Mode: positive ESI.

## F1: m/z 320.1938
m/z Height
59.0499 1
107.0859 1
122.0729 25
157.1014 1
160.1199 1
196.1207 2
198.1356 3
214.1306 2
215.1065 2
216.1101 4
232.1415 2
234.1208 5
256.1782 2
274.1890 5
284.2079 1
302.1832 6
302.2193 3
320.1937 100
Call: Neutral losses: H2O to 302.1832, CH2O2 to 274.1890. Energy setting: 27.5.

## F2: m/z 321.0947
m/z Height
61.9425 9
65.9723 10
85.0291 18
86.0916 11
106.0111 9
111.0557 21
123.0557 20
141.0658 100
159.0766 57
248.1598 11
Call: Formula candidates: C12H13N6O5+, score 0.11. Small ions: 159.0766 C6H11N2O3+, 141.0658 C6H9N2O2+, 123.0557 C6H7N2O+, 111.0557 C5H7N2O+. Energy setting: 27.5.

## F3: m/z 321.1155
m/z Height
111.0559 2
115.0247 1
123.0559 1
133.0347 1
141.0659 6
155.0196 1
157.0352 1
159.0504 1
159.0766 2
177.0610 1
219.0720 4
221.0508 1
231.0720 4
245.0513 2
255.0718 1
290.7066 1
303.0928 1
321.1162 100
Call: Small ions: 159.0766 C6H11N2O3+, 141.0659 C6H9N2O2+, 111.0559 C5H7N2O+. Energy setting: 27.5.

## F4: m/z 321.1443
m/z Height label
122.0600 6 C7H8NO+
136.0753 4 C8H10NO+
200.0949 4
215.1178 20 C13H15N2O+
228.0894 4
232.1212 9
242.1043 11 C14H14N2O2+•
243.1126 76 C14H15N2O2+
253.0967 4 C15H13N2O2+
260.1151 7
261.1232 38 C14H17N2O3+
271.1077 32 C15H15N2O3+
289.1181 100 C15H17N2O4+
321.1441 69 C16H21N2O5+ precursor
Call: Ion C16H21N2O5+, likely [M+H]+ of C16H20N2O5; structure open. Estimated probability 0.70. Energy setting: 27.5.

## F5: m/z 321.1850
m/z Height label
105.0703 7 C8H9+
119.0855 8 C9H11+
169.1010 8 C13H13+
195.1168 8 C15H15+
197.0960 7 C14H13O+
209.0966 8 C15H13O+
219.1166 15 C17H15+
231.1164 31 C18H15+
232.1244 7 C18H16+•
235.1466 14
237.1264 14
246.1401 32 C19H18+•
261.1637 58 C20H21+
263.1430 11 C19H19O+
264.1500 15
279.1744 65 C20H23O+
293.1871 6
321.1848 100 C22H25O2+ precursor
Call: Tentative composition C22H25O2+. Estimated probability 0.90. Energy setting: 27.5.

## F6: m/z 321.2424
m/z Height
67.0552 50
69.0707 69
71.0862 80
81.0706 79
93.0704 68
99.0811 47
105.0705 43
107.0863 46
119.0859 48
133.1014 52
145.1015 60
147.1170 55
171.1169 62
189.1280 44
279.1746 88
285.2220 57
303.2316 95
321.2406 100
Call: Neutral losses: H2O to 303.2316, 2 H2O to 285.2220. Small ions: 147.1170 C11H15+, 145.1015 C11H13+, 133.1014 C10H13+, 119.0859 C9H11+, 93.0704 C7H9+. Energy setting: 27.5.

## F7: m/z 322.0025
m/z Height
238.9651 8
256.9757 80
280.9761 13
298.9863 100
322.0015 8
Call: Reads as inorganic or metal-containing ion. Estimated probability 0.80. Energy setting: 27.5.

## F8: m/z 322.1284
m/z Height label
61.0291 3 C2H5O2+
69.0342 7 C4H5O+
73.0289 3 C3H5O2+
85.0290 12 C4H5O2+
87.0446 4 C4H7O2+
97.0288 6 C5H5O2+
132.0803 3
142.0652 32 C10H8N+
143.0731 6
144.0810 18 C10H10N+
160.0757 74 C10H10NO+
322.1285 100 C16H20NO6+ precursor
Call: Ion C16H20NO6+, likely [M+H]+ of C16H19NO6; structure open. Estimated probability 0.88. Energy setting: 27.5.

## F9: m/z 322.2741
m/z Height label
58.0296 5 C2H4NO+
67.0548 4 C5H7+
69.0706 5 C5H9+
71.0863 15 C5H11+
81.0704 6 C6H9+
93.0702 5 C7H9+
95.0861 7 C7H11+
97.1016 2 C7H13+
99.0809 9 C6H11O+
107.0858 5 C8H11+
109.0650 5 C7H9O+
109.1015 6 C8H13+
119.0858 5 C9H11+
121.1012 4 C9H13+
165.1274 13 C11H17O+
224.2008 9 C14H26NO+
291.2315 23 C19H31O2+
322.2738 100 C20H36NO2+ precursor
Call: Ion C20H36NO2+, likely [M+H]+ of C20H35NO2; structure open. Class: Fatty Acyls. Estimated probability 0.88. Energy setting: 27.5.
Ranked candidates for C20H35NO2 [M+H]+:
CCCCCc1cc(C)c(CCCCCCCCC(=O)NC)o1 (in silico) (10%)
not listed (90%)

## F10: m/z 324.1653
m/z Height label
61.0291 4 C2H5O2+
69.0343 7 C4H5O+
73.0656 5 C4H9O+
81.0339 3
84.0815 12 C5H10N+
85.0291 21 C4H5O2+
87.0444 4 C4H7O2+
90.0555 15 C3H8NO2+
97.0289 10 C5H5O2+
102.0918 27 C5H12NO+
109.0285 4
127.0390 5 C6H7O3+
144.1019 5 C7H14NO2+
145.0497 3
161.9950 4
162.1124 100 C7H16NO3+
324.1649 66 C13H26NO8+ precursor
Call: Ion C13H26NO8+, likely [M+H]+ of C13H25NO8; structure open. Estimated probability 0.84. Energy setting: 27.5.

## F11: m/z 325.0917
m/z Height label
81.0343 8 C5H5O+
85.0289 7 C4H5O2+
109.0288 17 C6H5O2+
117.0911 4
127.0391 5 C6H7O3+
134.0602 12
135.0443 6 C8H7O2+
135.0634 14
145.0282 9 C9H5O2+
162.0550 16
163.0385 100 C9H7O3+
163.0580 22
325.0910 41 C15H17O8+ precursor
Call: Tentative composition C15H17O8+. Estimated probability 0.83. Energy setting: 27.5.
Ranked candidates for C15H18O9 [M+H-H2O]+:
Caffeic acid hexoside, O=C(C=Cc1ccc(O)c(O)c1)OC1OC(CO)C(O)C(O)C1O (21%)
not listed (79%)

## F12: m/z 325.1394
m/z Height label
69.0344 11 C4H5O+
71.0499 5 C4H7O+
81.0342 15 C5H5O+
99.0446 5 C5H7O2+
173.0714 4
175.0865 9 C10H11N2O+
191.0814 100 C10H11N2O2+
307.1286 24 C15H19N2O5+
325.1391 44 C15H21N2O6+ precursor
Call: Likely Quinoxalinedione + 2Methyl +, Cc1cc2[nH]c(=O)c(=O)n(CC(O)C(O)C(O)CO)c2cc1C (C15H20N2O6, [M+H]+). Class: Diazanaphthalenes. Estimated probability 0.84. Energy setting: 27.5.
Ranked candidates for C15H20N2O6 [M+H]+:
Quinoxalinedione + 2Methyl +, Cc1cc2[nH]c(=O)c(=O)n(CC(O)C(O)C(O)CO)c2cc1C (84%)
not listed (16%)

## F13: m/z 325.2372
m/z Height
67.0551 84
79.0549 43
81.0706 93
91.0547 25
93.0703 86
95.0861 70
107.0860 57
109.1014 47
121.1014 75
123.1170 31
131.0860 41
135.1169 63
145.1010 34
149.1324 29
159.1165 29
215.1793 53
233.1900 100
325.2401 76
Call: Small ions: 149.1324 C11H17+, 135.1169 C10H15+, 123.1170 C9H15+, 121.1014 C9H13+, 109.1014 C8H13+, 107.0860 C8H11+, 95.0861 C7H11+, 93.0703 C7H9+, 91.0547 C7H7+. Commonly read as 91.0547 (benzyl or tropylium), though other structures fit. Energy setting: 27.5.

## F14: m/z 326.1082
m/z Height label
69.0342 23 C4H5O+
81.0342 96 C5H5O+
85.0291 32 C4H5O2+
91.0547 84 C7H7+
97.0289 33 C5H5O2+
107.0491 33 C7H7O+
109.0287 84 C6H5O2+
113.0600 21 C6H9O2+
127.0392 29 C6H7O3+
141.0542 37 C7H9O3+
146.0596 34 C9H8NO+
147.0650 24 C6H11O4+
175.0391 29 C10H7O3+
192.0655 45 C10H10NO3+
220.0600 39
308.0762 78
309.0835 29
326.1081 100 C11H20NO10+ precursor
Call: Tentative composition C11H20NO10+. Estimated probability 0.84. Energy setting: 27.5.

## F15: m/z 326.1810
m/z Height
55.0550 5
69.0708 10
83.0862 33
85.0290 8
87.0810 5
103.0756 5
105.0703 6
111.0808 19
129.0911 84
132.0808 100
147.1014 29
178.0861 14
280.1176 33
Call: Small ions: 147.1014 C7H15O3+, 129.0911 C7H13O2+, 111.0808 C7H11O+, 105.0703 C8H9+, 87.0810 C5H11O+. Energy setting: 27.5.

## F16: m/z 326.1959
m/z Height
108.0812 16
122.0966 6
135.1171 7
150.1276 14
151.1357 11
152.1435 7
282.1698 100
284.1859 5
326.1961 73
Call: Formula candidates: C17H28NO5+, score 0.88. Assuming C17H28NO5+: peaks explained: 284.1859 C15H26NO4+, 282.1698 C15H24NO4+, 152.1435 C10H18N+, 150.1276 C10H16N+, 135.1171 C10H15+, 122.0966 C8H12N+, 108.0812 C7H10N+. Energy setting: 27.5.

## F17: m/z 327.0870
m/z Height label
124.0759 6 C7H10NO+
134.0463 6 C5H4N5+
165.0228 4 C6H5N4S+
182.0495 100 C6H8N5S+
208.0288 98 C7H6N5OS+
327.0869 29 C11H15N6O4S+ precursor
Call: Tentatively CSc1nc(NC(=O)NC(C(=O)O)C(C)O)c2[nH]cnc2n1 (C11H14N6O4S, [M+H]+). Estimated probability 0.56. Energy setting: 27.5.
Ranked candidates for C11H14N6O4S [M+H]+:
CSc1nc(NC(=O)NC(C(=O)O)C(C)O)c2[nH]cnc2n1 (56%)
not listed (44%)

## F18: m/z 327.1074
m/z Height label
119.0494 11 C8H7O+
147.0441 100 C9H7O2+
Call: Ion C15H19O8+, likely [M+H]+ of C15H18O8; structure open. Estimated probability 0.97. Energy setting: 27.5.

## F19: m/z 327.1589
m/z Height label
93.0704 7 C7H9+
105.0702 10 C8H9+
133.0647 8 C9H9O+
133.1013 7 C10H13+
135.0810 4 C9H11O+
147.0803 7 C10H11O+
161.0961 7 C11H13O+
171.0800 6 C12H11O+
183.1163 6 C14H15+
223.1123 4 C16H15O+
225.1268 7 C16H17O+
248.1204 6 C18H16O+•
253.1587 8 C18H21O+
267.1390 8 C18H19O2+
281.1527 14
299.1636 6 C19H23O3+
309.1488 14 C20H21O3+
327.1589 100 C20H23O4+ precursor
Call: The ion is C20H23O4+. Estimated probability 1.00. Energy setting: 27.5.

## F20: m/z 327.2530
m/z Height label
67.0550 66 C5H7+
69.0707 35 C5H9+
79.0549 20 C6H7+
81.0706 100 C6H9+
83.0861 21 C6H11+
91.0546 23 C7H7+
93.0705 35 C7H9+
95.0860 88 C7H11+
107.0858 20 C8H11+
109.1016 41 C8H13+
119.0857 25 C9H11+
121.1014 31 C9H13+
133.1010 25 C10H13+
135.1169 29 C10H15+
217.1948 68 C16H25+
235.2056 60 C16H27O+
309.2426 33 C19H33O3+
327.2540 21 C19H35O4+ precursor
Call: Tentatively the lipid MG 16:2 (C19H34O4, [M+H]+). Estimated probability 0.68. Energy setting: 27.5.

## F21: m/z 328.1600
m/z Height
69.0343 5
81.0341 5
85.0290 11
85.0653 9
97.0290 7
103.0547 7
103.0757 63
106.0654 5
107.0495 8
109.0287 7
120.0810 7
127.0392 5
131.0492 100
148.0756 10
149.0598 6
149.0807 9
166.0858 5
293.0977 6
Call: Small ions: 149.0807 C6H13O4+, 127.0392 C6H7O3+, 120.0810 C8H10N+, 109.0287 C6H5O2+, 107.0495 C7H7O+, 106.0654 C7H8N+, 103.0757 C5H11O2+, 103.0547 C8H7+, 97.0290 C5H5O2+, 85.0653 C5H9O+. Energy setting: 27.5.

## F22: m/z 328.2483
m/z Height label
67.0550 33 C5H7+
69.0706 26 C5H9+
81.0705 100 C6H9+
88.0502 17
91.0547 26 C7H7+
93.0705 34 C7H9+
95.0859 33 C7H11+
98.9848 17
105.0704 21 C8H9+
107.0861 29 C8H11+
119.0857 24 C9H11+
121.1017 22 C9H13+
133.1015 20 C10H13+
135.1167 35 C10H15+
275.1997 29
293.2090 22
304.1805 17
310.1530 24
Call: Ion C18H34NO4+, likely [M+NH4]+ of C18H30O4; structure open. Estimated probability 0.79. Energy setting: 27.5.

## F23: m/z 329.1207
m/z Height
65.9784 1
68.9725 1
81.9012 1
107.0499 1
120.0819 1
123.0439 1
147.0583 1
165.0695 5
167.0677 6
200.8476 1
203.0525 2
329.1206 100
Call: Neutral losses: C6H10O5 to 167.0677. Small ions: 123.0439 C7H7O2+. Energy setting: 27.5.

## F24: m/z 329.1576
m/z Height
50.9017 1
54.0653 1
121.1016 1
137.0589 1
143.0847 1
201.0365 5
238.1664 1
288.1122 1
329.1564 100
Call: Formula candidates: C20H25O2S+, score 0.08. Small ions: 121.1016 C9H13+. Energy setting: 27.5.

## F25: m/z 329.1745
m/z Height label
95.0858 6 C7H11+
105.0702 8 C8H9+
107.0859 3 C8H11+
109.0649 9 C7H9O+
123.0804 3 C8H11O+
131.0851 4 C10H11+
133.0646 7 C9H9O+
159.0804 3 C11H11O+
171.1167 4 C13H15+
195.1168 6 C15H15+
199.1113 7 C14H15O+
213.1268 6 C15H17O+
265.1587 4 C19H21O+
283.1691 6 C19H23O2+
287.1631 4
301.1794 3 C19H25O3+
311.1631 14
329.1742 100 C20H25O4+ precursor
Call: The ion is C20H25O4+. Estimated probability 1.00. Energy setting: 27.5.
Ranked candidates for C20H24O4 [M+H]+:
CC(C)C12CC3=C(C(=O)C1O2)C1(C)CCC2=C(COC2=O)C1CC3 (15%)
CC(C)C12CC34OC3CC3C5=C(CCC3(C)C4=CC1O2)C(=O)OC5 (8%)
CC1(C)C(=O)CCC2(C)C3=C(CC(C4=CCOC4=O)C3)C(=O)CC12 (6%)
not listed (71%)

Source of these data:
Organism listed for the study: Taxus wallichiana var. chinensis
Mass spectrometer: Q Exactive
Project: Reference metabolome of Taxus wallichiana var. chinensis, several tissues, redundant spectra removed
